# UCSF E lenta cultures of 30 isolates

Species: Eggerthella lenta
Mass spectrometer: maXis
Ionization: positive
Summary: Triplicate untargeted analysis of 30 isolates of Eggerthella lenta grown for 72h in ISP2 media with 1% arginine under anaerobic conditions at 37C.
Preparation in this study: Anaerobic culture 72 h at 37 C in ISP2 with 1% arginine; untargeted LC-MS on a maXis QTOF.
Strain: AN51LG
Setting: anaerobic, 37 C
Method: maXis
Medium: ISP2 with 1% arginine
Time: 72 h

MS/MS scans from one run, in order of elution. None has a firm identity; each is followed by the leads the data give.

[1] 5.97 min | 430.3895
311.2953 = 100% "C20H39O2+"
430.3903 = 83% "C25H52NO4+ precursor"
312.2989 = 25%
313.3023 = 5%
123.0406 = 2%
113.0614 = 2%
Interpretation: Composition C25H52NO4+; not identified further. This scan alone may not settle the call. Confidence 0.96.
Ranked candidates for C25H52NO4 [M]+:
  35% bis(2-hydroxyethyl)-methyl-(2-octadecanoyloxyethyl)azanium, CCCCCCCCCCCCCCCCCC(=O)OCC[N+](C)(CCO)CCO
  65% not listed

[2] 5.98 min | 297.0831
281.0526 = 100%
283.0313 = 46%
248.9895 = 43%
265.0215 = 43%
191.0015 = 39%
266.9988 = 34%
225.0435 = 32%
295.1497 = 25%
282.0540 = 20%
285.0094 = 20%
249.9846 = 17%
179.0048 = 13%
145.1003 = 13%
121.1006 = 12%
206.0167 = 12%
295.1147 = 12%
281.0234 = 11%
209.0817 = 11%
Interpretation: Best ion formula, uncertain: C12H13F3N2NaO2+. This scan alone may not settle the call. Some main peaks are unassigned, so the spectrum may be mixed.

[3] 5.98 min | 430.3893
311.2952 = 100% "C20H39O2+"
430.3902 = 83% "C25H52NO4+ precursor"
312.3007 = 20%
313.3014 = 4%
344.9774 = 3%
415.0362 = 3%
357.0620 = 3%
85.1022 = 2%
327.9693 = 2%
265.0170 = 2%
209.0781 = 2%
123.0402 = 2%
Interpretation: Composition C25H52NO4+; not identified further. This scan alone may not settle the call. Confidence 0.96.
Ranked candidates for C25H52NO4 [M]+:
  35% bis(2-hydroxyethyl)-methyl-(2-octadecanoyloxyethyl)azanium, CCCCCCCCCCCCCCCCCC(=O)OCC[N+](C)(CCO)CCO
  65% not listed

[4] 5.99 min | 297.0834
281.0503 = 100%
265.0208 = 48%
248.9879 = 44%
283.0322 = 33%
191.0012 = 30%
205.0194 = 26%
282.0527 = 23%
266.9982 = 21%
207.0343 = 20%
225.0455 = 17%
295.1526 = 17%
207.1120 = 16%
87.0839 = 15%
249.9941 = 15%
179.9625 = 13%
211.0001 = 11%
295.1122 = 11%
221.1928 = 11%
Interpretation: Reads as siloxane background ion. This scan alone may not settle the call. Confidence 0.93.

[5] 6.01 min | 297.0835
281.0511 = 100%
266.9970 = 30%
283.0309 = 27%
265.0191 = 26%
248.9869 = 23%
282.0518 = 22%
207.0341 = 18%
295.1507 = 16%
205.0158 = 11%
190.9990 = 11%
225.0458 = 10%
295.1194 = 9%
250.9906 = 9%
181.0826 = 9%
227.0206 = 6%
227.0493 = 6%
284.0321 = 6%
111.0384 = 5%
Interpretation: Tentatively Fluzinamide, CNC(=O)N1CC(Oc2cccc(C(F)(F)F)c2)C1 (C12H13F3N2O2, [M+Na]+). Some main peaks are unassigned, so the spectrum may be mixed.

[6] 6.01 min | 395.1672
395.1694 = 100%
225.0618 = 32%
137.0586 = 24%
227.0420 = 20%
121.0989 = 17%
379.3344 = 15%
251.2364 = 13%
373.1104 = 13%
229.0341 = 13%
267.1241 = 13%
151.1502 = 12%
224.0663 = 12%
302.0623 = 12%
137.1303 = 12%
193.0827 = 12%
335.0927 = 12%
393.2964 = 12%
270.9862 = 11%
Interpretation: Formula: undetermined. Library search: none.

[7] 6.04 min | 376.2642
145.1012 = 100% "C11H13+"
86.0600 = 49% "C4H8NO+"
119.0862 = 32% "C9H11+"
159.1175 = 26% "C12H15+"
117.0696 = 20% "C9H9+"
376.2671 = 14% "C26H34NO+ precursor"
146.1058 = 11%
230.1519 = 9%
115.0528 = 8%
105.0694 = 6% "C8H9+"
148.9939 = 5%
286.9974 = 5%
190.1146 = 4%
118.0695 = 4%
185.1251 = 4%
194.1182 = 4%
172.1197 = 4%
130.0775 = 3%
Interpretation: C26H34NO+; most likely C26H33NO as [M+H]+. No structure assigned. This scan alone may not settle the call. Confidence 0.82.

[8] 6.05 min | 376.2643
145.1017 = 100% "C11H13+"
86.0598 = 73% "C4H8NO+"
159.1176 = 30% "C12H15+"
117.0701 = 27% "C9H9+"
376.2617 = 26% "C26H34NO+ precursor"
119.0854 = 22% "C9H11+"
230.1543 = 16% "C15H20NO+"
131.0855 = 12% "C10H11+"
115.0548 = 9% "C9H7+"
146.1053 = 7%
87.0615 = 5%
116.0626 = 5%
192.0741 = 4%
98.0587 = 4%
235.1553 = 4%
155.1135 = 4%
345.2653 = 3%
359.0710 = 3%
Interpretation: Best ion formula, uncertain: C26H34NO+. Confidence 0.58.

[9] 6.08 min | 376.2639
86.0596 = 100% "C4H8NO+"
145.1019 = 78% "C11H13+"
119.0863 = 35% "C9H11+"
230.1560 = 30%
159.1168 = 29% "C12H15+"
376.2653 = 27% "C26H34NO+ precursor"
146.1044 = 11%
120.0904 = 8%
117.0690 = 7%
131.0846 = 6%
98.0607 = 5% "C5H8NO+"
289.1907 = 4%
129.0679 = 4%
130.0731 = 4%
209.0130 = 3%
307.0253 = 3%
121.0956 = 3%
231.1612 = 3%
Interpretation: Best ion formula, uncertain: C26H34NO+. Confidence 0.58.

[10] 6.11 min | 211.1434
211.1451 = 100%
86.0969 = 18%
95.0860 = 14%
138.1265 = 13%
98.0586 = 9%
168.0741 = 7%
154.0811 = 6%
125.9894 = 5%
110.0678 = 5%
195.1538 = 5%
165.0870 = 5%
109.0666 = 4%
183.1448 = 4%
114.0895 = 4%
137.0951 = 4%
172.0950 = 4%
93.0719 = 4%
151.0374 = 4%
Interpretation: Best ion formula, uncertain: C11H19N2O2+. This scan alone may not settle the call.

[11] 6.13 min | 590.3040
311.2962 = 100% "C20H39O2+"
510.3463 = 45% "C25H52NO7S+"
312.2990 = 25%
590.3040 = 8% "C25H52NO10S2+ precursor"
511.3529 = 7%
97.0644 = 4%
123.0807 = 3%
512.3446 = 3%
513.3608 = 3%
123.0393 = 2%
313.3047 = 2%
139.1151 = 2%
Interpretation: Best ion formula, uncertain: C25H52NO10S2+. Confidence 0.67.
Ranked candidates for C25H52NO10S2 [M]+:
  16% CCCCCCCCCCCCCCCCCC(=O)OCC[N+](C)(CCOS(=O)(=O)O)CCOS(=O)(=O)O (in silico)
  84% not listed

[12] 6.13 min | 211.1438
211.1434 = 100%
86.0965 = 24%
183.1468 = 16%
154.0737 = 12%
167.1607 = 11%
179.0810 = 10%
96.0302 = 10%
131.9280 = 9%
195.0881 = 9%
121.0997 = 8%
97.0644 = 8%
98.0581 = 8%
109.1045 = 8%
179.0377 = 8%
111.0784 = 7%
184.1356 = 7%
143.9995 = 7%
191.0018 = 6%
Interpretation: C11H19N2O2+; most likely C11H18N2O2 as [M+H]+. No structure assigned.

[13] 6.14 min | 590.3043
311.2951 = 100% "C20H39O2+"
510.3456 = 41% "C25H52NO7S+"
312.2999 = 19%
590.3041 = 12% "C25H52NO10S2+ precursor"
511.3495 = 10%
512.3479 = 4%
587.3058 = 3%
164.1253 = 3%
244.0846 = 2%
Interpretation: Best ion formula, uncertain: C25H52NO10S2+. Confidence 0.67.
Ranked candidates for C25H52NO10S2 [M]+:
  16% CCCCCCCCCCCCCCCCCC(=O)OCC[N+](C)(CCOS(=O)(=O)O)CCOS(=O)(=O)O (in silico)
  84% not listed

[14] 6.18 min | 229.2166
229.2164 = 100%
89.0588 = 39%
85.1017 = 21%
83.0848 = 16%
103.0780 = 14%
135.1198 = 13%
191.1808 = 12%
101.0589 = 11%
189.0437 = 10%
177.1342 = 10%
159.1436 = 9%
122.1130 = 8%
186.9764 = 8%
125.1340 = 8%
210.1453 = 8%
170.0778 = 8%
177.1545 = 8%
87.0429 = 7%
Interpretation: C14H29O2+; most likely C14H28O2 as [M+H]+. No structure assigned.

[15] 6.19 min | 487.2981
375.1729 = 100% "C21H28O4P+"
263.0479 = 76% "C13H12O4P+"
431.2359 = 72% "C25H36O4P+"
319.1109 = 46% "C17H20O4P+"
376.1736 = 33%
123.0413 = 21%
432.2370 = 19%
487.3025 = 17% "C29H44O4P+ precursor"
485.1122 = 16%
183.0744 = 12%
123.0779 = 12%
264.0462 = 11%
137.0608 = 10%
211.0824 = 9%
320.1055 = 9%
187.0187 = 9%
265.0503 = 8%
267.1190 = 8% "C21H15+"
Interpretation: Tentatively CC(C)(C)c1cc2c(c(C(C)(C)C)c1)OP(=O)(O)Oc1c(cc(C(C)(C)C)cc1C(C)(C)C)C2 (C29H43O4P, [M+H]+). Likely class: Organic phosphoric acids and derivatives. Confidence 0.51.
Ranked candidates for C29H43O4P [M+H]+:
  51% CC(C)(C)c1cc2c(c(C(C)(C)C)c1)OP(=O)(O)Oc1c(cc(C(C)(C)C)cc1C(C)(C)C)C2
  3% COP1(=O)Oc2c(cc(C(C)(C)C)cc2C(C)(C)C)-c2cc(C(C)(C)C)cc(C(C)(C)C)c2O1
  3% CC(C)(C)c1cc(C(C)(C)C)c2cc1Cc1cc(c(C(C)(C)C)cc1C(C)(C)C)OP(=O)(O)O2
  43% not listed

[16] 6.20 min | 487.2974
375.1718 = 100% "C21H28O4P+"
431.2370 = 65% "C25H36O4P+"
263.0475 = 39% "C13H12O4P+"
319.1148 = 31%
264.0522 = 26%
123.0423 = 19%
432.2388 = 15%
487.2920 = 12%
376.1834 = 11%
267.1306 = 10%
195.1022 = 9%
485.1275 = 7%
197.0819 = 7%
183.0802 = 6% "C13H11O+"
81.0435 = 6%
377.1737 = 6%
475.2621 = 6%
338.1269 = 6%
Interpretation: C29H44O4P+; most likely C29H43O4P as [M+H]+. No structure assigned. This scan alone may not settle the call. Confidence 0.72.
Ranked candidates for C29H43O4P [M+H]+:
  41% CC(C)(C)c1cc2c(c(C(C)(C)C)c1)OP(=O)(O)Oc1c(cc(C(C)(C)C)cc1C(C)(C)C)C2
  4% C=CC(C)(C)c1ccc(OP(=O)(O)Oc2ccc(C(C)(C)C)cc2C(C)(C)C)c(C(C)(C)C)c1
  55% not listed

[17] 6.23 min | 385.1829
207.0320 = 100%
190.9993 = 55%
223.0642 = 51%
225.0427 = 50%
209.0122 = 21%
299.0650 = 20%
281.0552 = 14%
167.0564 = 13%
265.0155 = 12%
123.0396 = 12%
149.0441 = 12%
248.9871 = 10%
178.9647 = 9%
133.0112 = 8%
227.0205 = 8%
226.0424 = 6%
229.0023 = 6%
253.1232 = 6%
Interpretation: Reads as siloxane background ion. Confidence 0.95.

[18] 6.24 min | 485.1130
485.1142 = 100% "C23H21F3N2NaO3S+ precursor"
375.1801 = 5%
225.0671 = 3%
319.1167 = 3%
263.0540 = 3%
209.0331 = 3%
227.0407 = 3%
207.0346 = 3%
431.2395 = 3%
165.0902 = 2%
181.0817 = 2%
224.0624 = 2%
300.0577 = 2%
123.0396 = 2% "C3H8FN2S+"
283.0475 = 2%
483.2686 = 2%
483.2233 = 2%
143.0671 = 2%
Interpretation: Best ion formula, uncertain: C23H21F3N2NaO3S+. Another ion of the same compound would help confirm this. Confidence 0.77.

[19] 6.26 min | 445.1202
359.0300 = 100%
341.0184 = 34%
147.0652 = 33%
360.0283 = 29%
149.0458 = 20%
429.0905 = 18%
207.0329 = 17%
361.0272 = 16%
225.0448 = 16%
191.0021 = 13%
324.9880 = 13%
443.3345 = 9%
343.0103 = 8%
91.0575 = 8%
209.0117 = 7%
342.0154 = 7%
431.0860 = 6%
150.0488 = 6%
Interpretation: Best ion formula, uncertain: C23H20F3N2O2S+. Another ion of the same compound would help confirm this.

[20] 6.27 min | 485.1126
485.1135 = 100% "C23H21F3N2NaO3S+ precursor"
251.0425 = 4%
252.0406 = 2%
209.0299 = 2% "C8H5F3N2Na+"
223.0631 = 1%
301.0604 = 1%
207.0337 = 1%
227.0407 = 1%
225.0485 = 1%
283.0494 = 1%
191.0007 = 1%
224.0641 = 1%
192.9974 = 1%
299.0807 = 1%
208.0325 = 1%
243.0253 = 1%
357.0669 = 1%
226.0451 = 1%
Interpretation: Best ion formula, uncertain: C23H21F3N2NaO3S+. Another ion of the same compound would help confirm this. Confidence 0.77.

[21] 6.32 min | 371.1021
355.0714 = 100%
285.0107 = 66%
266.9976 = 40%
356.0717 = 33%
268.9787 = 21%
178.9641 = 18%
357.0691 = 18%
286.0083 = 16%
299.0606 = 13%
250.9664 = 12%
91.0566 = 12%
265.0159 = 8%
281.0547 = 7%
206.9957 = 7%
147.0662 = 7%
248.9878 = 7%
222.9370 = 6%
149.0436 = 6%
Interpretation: Reads as siloxane background ion. Confidence 0.95.

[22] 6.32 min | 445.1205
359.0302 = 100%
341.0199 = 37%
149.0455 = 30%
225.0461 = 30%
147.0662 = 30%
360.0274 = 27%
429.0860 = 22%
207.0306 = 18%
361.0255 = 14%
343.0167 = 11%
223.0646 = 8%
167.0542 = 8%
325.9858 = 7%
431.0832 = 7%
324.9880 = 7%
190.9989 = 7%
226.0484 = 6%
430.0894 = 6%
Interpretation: Reads as siloxane background ion. Confidence 0.95.

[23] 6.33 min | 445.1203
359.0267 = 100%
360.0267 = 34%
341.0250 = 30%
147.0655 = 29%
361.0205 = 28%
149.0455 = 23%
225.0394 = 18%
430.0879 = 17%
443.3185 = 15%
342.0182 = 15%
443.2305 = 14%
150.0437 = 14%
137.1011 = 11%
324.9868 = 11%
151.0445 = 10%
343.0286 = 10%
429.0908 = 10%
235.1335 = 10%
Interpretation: Best ion formula, uncertain: C23H20F3N2O2S+. Another ion of the same compound would help confirm this. Some main peaks are unassigned, so the spectrum may be mixed.

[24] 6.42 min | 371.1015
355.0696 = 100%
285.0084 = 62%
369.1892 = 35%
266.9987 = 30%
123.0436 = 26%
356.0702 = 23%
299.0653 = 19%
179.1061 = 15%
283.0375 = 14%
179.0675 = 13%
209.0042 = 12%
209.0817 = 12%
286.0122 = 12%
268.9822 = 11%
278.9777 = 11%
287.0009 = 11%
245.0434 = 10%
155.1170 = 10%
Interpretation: Best ion formula, uncertain: C20H14F3N2O2+. Another ion of the same compound would help confirm this.

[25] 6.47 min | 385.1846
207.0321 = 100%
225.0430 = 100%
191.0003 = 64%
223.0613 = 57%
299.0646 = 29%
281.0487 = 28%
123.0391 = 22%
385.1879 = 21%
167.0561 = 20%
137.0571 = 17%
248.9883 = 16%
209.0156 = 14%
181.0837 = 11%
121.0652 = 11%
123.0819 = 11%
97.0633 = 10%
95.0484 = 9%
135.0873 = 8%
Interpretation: Formula: undetermined. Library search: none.
